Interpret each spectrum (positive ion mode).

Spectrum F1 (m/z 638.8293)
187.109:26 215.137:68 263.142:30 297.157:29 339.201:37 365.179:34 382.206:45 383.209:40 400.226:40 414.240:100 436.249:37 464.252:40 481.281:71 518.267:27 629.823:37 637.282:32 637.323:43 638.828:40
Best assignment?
Not annotated. It comes off at 3.3 min.

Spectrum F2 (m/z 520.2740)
110.070:19[C5H8N3+] 120.080:45[C8H10N+] 129.100:36 143.117:56[C7H15N2O+] 155.081:48[C7H11N2O2+] 155.123:19 157.135:24 159.092:22 171.111:34[C8H15N2O2+] 182.080:47[C9H12NO3+] 185.165:20[C10H21N2O+] 195.076:23[C9H11N2O3+] 201.121:42 203.104:66[C11H13N3O+•] 215.135:23 265.120:30[C18H17O2+] 279.133:100[C14H19N2O4+] 517.325:30
Which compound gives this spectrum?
Ion formula probably C25H38N5O7+. This scan alone may not settle the call. It comes off at 3.3 min.

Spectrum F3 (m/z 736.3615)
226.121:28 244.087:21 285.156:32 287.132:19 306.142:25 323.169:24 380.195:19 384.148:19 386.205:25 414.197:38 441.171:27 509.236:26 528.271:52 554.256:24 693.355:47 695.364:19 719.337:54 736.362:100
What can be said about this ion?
Precursor loses HNCO to 693.355. Candidate ion formulas, none certain: C36H54N3O13+ (96% of fragment height). It comes off at 3.3 min.

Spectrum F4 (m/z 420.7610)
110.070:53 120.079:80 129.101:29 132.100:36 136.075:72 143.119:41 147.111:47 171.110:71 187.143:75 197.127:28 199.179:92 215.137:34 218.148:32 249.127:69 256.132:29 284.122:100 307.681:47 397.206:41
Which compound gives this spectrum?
Fragments with one fitting formula: 147.111 C6H15N2O2+, 136.075 C8H10NO+, 129.101 C6H13N2O+, 110.070 C5H8N3+. Possible markers: 136.075 (tyrosine immonium), 110.070 (histidine immonium). It comes off at 3.3 min.

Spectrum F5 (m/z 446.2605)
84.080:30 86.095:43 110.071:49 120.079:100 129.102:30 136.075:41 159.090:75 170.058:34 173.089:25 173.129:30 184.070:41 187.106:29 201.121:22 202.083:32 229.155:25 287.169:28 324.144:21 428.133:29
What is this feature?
Fragments with one fitting formula: 159.090 C10H11N2+, 136.075 C8H10NO+, 129.102 C6H13N2O+, 120.079 C8H10N+, 86.095 C5H12N+, 84.080 C5H10N+. Possible markers: 159.090 (tryptophan immonium), 136.075 (tyrosine immonium), 120.079 (phenylalanine immonium). It comes off at 3.3 min.

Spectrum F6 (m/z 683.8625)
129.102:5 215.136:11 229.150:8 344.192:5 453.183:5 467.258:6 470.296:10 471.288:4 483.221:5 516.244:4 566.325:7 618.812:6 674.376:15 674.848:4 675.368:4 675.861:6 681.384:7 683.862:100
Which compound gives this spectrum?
Fragments with one fitting formula: 129.102 C6H13N2O+. It comes off at 3.3 min.

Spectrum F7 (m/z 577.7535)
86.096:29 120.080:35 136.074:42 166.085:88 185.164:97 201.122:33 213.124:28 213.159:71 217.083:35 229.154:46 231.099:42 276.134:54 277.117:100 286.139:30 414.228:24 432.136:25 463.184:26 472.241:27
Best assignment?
Fragments with one fitting formula: 120.080 C8H10N+, 86.096 C5H12N+. Possible markers: 120.080 (phenylalanine immonium), 86.096 (leucine or isoleucine immonium). It comes off at 3.3 min.

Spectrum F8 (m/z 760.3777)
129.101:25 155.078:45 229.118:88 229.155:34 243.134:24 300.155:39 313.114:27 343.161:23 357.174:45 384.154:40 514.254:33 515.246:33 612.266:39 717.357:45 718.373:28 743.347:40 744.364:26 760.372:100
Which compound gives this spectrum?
Precursor loses NH3 to 743.347. Fragments with one fitting formula: 129.101 C6H13N2O+. It comes off at 3.3 min.

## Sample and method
Species: Homo sapiens
Acquired on: maXis
Study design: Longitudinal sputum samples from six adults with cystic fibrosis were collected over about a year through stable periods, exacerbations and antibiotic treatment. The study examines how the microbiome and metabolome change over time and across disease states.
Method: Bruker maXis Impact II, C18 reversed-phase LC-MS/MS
Extract: ethyl acetate and methanol
Material: sputum
Clinical group: cystic fibrosis
Title: Longitudinal CF Sputum Samples
Accession: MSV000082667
